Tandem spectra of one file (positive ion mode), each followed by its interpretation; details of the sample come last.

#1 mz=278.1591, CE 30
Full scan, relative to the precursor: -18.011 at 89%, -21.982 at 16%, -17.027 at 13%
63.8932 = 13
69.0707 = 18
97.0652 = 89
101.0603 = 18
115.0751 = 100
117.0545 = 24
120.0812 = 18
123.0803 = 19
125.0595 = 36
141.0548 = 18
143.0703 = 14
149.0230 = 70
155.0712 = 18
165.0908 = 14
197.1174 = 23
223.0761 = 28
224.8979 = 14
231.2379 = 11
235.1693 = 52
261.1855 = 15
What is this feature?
Best ion formula, uncertain: C12H24NO6+. Retention 7.4 min.
Assigned peaks: m/z 197.1174 C11H17O3+ loss of CH7NO3; m/z 165.0908 C10H13O2+; m/z 149.0230 C8H5O3+; m/z 143.0703 C7H11O3+; m/z 141.0548 C7H9O3+; m/z 125.0595 C7H9O2+; m/z 123.0803 C8H11O+; m/z 117.0545 C5H9O3+; m/z 115.0751 C6H11O2+; m/z 101.0603 C5H9O2+; m/z 97.0652 C6H9O+; m/z 69.0707 C5H9+

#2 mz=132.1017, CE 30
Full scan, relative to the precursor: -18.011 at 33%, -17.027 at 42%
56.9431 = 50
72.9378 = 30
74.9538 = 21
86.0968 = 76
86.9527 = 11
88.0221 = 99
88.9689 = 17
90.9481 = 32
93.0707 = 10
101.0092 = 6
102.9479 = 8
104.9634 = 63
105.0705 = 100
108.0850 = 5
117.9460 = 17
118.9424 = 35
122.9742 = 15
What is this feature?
Ion formula C6H14NO2+; adduct and structure open. Some main peaks are unassigned, so the spectrum may be mixed. Retention 7.4 min.

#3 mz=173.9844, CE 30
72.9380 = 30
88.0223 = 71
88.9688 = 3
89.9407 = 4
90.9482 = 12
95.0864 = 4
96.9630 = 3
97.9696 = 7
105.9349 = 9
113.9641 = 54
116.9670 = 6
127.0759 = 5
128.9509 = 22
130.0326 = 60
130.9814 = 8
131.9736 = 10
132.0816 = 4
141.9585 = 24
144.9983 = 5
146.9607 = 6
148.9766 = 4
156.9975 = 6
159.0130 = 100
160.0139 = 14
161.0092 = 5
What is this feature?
Reads as inorganic or metal-containing ion. Retention 7.4 min.

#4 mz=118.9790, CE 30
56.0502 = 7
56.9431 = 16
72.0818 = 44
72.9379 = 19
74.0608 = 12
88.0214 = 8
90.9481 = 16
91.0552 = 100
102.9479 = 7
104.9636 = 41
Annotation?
Reads as inorganic or metal-containing ion. This scan alone may not settle the call. Retention 7.4 min.

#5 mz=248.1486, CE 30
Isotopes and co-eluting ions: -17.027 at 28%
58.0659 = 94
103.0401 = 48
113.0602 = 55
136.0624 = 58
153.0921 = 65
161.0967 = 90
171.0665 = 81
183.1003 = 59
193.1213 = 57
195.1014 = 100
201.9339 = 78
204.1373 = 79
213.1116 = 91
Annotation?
Best ion formula, uncertain: C11H22NO5+. Retention 7.4 min.
Assigned peaks: m/z 195.1014 C11H15O3+ loss of 2 H2O + NH3; m/z 171.0665 C8H11O4+ loss of C3H11NO; m/z 153.0921 C9H13O2+ loss of C2H9NO3; m/z 113.0602 C6H9O2+; m/z 103.0401 C4H7O3+; m/z 58.0659 C3H8N+
Structure candidates for C11H18O5 [M+NH4]+, most likely first: 0.07 Necpyrone D, CCC(O)CC(O)C1CC(OC)=CC(=O)O1; 0.06 COC12CCC(O1)C(C)(CCC(=O)O)OC2; 0.87 something else

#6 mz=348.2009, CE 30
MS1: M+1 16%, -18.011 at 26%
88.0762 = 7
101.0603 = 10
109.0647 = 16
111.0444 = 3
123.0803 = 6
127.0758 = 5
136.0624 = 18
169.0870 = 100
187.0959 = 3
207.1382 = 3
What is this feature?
Ion C16H30NO7+, likely [M+NH4]+ of C16H26O7; structure open. This scan alone may not settle the call. Retention 7.4 min.
Assigned peaks: m/z 169.0870 C9H13O3+; m/z 127.0758 C7H11O2+; m/z 123.0803 C8H11O+; m/z 109.0647 C7H9O+; m/z 101.0603 C5H9O2+

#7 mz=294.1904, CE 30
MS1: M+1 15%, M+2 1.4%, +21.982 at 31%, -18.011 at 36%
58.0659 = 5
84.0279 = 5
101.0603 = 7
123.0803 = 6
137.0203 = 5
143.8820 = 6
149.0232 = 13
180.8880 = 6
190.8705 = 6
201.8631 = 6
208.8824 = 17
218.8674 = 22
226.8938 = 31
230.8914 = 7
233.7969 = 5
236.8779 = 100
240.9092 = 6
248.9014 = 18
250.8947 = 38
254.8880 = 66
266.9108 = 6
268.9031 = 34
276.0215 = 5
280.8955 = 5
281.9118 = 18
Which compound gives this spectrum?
Reads as inorganic or metal-containing ion. Retention 7.4 min.

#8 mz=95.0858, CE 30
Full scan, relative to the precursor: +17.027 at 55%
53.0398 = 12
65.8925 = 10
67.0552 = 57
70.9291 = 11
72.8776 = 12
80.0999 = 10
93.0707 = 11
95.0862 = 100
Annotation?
Neutral losses: C2H4 to 67.0552, C3H6 to 53.0398. Fragments with one fitting formula: 93.0707 C7H9+. No formula scored well. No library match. Retention 7.4 min.

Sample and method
Organism: Homo sapiens
MS platform: Agilent 6545 QTOF
Preparation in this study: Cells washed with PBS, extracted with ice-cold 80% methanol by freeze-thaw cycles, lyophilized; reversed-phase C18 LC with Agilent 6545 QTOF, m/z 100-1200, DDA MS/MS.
Extract: 80% methanol
Genotype: KDM2B knockdown (shKDM2B)
Material: breast cancer cells
Strain: MDA-MB-231
Sample: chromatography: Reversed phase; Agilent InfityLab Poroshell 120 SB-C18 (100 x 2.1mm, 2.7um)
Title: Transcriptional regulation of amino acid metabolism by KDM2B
